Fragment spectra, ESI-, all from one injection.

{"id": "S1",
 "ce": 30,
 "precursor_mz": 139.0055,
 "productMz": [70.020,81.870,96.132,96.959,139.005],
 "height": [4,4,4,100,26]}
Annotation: Likely inorganic or metal-containing ion. Estimated probability 0.65. Elutes at 585 s.

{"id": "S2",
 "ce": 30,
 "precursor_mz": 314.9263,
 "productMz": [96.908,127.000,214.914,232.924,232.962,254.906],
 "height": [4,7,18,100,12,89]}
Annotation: Likely inorganic or metal-containing ion. Estimated probability 0.80. Elutes at 598 s.

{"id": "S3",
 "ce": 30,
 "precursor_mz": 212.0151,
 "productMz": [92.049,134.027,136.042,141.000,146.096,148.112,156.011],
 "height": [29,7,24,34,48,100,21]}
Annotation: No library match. Formula: undetermined. The spectrum may be mixed. Elutes at 764 s.

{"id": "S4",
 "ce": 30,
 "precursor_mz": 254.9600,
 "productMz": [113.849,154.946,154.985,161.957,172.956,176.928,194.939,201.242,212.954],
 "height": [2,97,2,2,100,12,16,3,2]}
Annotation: Likely inorganic or metal-containing ion. Estimated probability 0.80. The spectrum may be mixed. Elutes at 547 s.

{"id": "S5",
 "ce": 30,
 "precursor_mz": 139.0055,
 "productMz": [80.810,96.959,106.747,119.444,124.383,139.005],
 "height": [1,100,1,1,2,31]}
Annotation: C3H7O4S-; most likely C3H8O4S as [M-H]-. No structure assigned. A better scan would help confirm this. Estimated probability 0.89. Elutes at 743 s.
Chance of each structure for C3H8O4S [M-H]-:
21% propan-2-yl hydrogen sulfate, CC(C)OS(=O)(=O)O
15% propyl hydrogen sulfate, CCCOS(=O)(=O)O
64% something else
Peak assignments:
139.005: precursor
96.959: HO4S- (loss of C3H6)

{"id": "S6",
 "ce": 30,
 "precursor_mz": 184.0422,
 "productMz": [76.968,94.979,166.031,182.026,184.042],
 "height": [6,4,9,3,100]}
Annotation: Tentative composition C8H10NO2S-. Another ion of the same compound would help confirm this. Elutes at 622 s.

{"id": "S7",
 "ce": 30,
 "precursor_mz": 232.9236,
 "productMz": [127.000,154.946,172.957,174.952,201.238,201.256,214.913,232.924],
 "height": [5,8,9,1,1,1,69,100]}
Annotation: Likely inorganic or metal-containing ion. Estimated probability 0.80. Elutes at 633 s.

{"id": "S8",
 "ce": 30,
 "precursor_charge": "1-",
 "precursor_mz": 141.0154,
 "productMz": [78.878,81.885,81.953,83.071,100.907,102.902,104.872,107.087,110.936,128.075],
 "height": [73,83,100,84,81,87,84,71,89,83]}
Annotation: Likely inorganic or metal-containing ion. Estimated probability 0.65. Elutes at 714 s.

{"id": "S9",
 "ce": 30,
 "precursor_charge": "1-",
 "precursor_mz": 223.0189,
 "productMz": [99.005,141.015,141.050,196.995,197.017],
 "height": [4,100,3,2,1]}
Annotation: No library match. Ranked ion formulas (unconfirmed): C5H7N2O8- 0.15. Elutes at 697 s.

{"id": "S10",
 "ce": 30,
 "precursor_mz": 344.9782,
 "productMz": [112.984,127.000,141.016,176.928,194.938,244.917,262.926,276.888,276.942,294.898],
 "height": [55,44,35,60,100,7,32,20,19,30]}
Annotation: Likely inorganic or metal-containing ion. Estimated probability 0.80. Elutes at 585 s.

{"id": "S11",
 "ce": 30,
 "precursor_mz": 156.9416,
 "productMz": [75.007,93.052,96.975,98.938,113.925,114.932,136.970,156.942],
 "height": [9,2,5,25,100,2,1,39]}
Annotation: Likely inorganic or metal-containing ion. Estimated probability 0.80. The spectrum may be mixed. Elutes at 769 s.

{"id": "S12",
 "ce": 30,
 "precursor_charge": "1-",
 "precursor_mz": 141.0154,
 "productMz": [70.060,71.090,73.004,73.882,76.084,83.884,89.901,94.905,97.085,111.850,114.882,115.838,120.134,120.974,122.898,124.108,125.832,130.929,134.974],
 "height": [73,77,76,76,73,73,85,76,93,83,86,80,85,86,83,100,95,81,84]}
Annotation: Likely inorganic or metal-containing ion. Estimated probability 0.65. Elutes at 565 s.

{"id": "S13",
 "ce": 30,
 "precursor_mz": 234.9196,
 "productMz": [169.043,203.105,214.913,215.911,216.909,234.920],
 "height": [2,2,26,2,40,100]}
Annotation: Likely inorganic or metal-containing ion. Estimated probability 0.80. Elutes at 776 s.

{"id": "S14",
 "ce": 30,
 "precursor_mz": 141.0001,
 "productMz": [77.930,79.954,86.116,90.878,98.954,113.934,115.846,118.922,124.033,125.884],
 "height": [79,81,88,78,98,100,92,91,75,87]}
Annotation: Likely inorganic or metal-containing ion. Estimated probability 0.65. The spectrum may be mixed. Elutes at 558 s.

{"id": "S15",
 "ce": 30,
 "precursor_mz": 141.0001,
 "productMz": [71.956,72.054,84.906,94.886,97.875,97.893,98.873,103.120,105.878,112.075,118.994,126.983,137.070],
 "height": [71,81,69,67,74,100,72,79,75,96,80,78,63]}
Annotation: Likely inorganic or metal-containing ion. Estimated probability 0.65. The spectrum may be mixed. Elutes at 651 s.

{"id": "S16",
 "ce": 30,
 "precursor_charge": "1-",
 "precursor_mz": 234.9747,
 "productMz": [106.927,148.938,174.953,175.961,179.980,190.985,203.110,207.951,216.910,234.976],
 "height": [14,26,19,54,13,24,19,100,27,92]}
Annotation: Likely inorganic or metal-containing ion. Estimated probability 0.80. Elutes at 764 s.

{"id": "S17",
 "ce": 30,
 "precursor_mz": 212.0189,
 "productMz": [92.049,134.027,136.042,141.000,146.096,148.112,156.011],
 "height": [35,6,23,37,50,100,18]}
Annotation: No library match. Formula: undetermined. The spectrum may be mixed. Elutes at 647 s.

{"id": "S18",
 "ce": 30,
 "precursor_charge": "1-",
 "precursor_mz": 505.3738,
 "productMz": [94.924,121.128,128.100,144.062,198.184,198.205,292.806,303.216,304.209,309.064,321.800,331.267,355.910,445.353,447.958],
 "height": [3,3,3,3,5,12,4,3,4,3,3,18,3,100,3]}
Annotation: The ion is C27H53O8-. A better scan would help confirm this. Estimated probability 0.93. Elutes at 722 s.
Peak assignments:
445.353: C25H49O6- (loss of C2H4O2)

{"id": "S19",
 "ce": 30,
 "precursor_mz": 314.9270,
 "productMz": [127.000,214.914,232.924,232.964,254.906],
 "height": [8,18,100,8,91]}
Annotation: Likely inorganic or metal-containing ion. Estimated probability 0.80. Elutes at 552 s.

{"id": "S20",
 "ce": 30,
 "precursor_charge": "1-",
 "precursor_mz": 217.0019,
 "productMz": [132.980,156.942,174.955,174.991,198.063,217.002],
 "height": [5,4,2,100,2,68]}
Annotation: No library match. Ranked ion formulas (unconfirmed): C4H11O6P2- 0.13; C6H6N2O5P- 0.09. Neutral losses: C2H2O to 174.991. Elutes at 701 s.

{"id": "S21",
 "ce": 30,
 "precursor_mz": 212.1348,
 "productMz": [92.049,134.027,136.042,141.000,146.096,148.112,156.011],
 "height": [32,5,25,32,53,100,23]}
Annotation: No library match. Formula: undetermined. The spectrum may be mixed. Elutes at 546 s.

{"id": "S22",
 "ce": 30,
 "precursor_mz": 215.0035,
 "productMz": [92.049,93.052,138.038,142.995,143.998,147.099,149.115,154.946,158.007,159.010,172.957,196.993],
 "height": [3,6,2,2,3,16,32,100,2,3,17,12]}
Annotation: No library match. Formula: undetermined. The spectrum may be mixed. Elutes at 566 s.

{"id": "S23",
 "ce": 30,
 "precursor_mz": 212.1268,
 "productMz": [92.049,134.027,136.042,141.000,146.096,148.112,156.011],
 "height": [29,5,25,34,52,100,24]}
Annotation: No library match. Formula: undetermined. Neutral losses: CH2O2 + H2O to 148.112. The spectrum may be mixed. Elutes at 584 s.

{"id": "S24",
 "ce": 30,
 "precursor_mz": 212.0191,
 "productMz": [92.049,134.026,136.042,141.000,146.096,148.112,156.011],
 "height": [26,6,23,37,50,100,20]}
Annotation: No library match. Formula: undetermined. The spectrum may be mixed. Elutes at 765 s.

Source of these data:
Organism or sample type: Homo sapiens
Acquired on: Thermo Q Exactive Plus Orbitrap
Preparation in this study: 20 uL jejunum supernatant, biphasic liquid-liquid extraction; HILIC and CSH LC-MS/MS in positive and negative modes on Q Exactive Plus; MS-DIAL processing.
Sample: time: time point 7; method: CSH, negative mode; material: jejunum lumen supernatant; factor: Time point 7
Data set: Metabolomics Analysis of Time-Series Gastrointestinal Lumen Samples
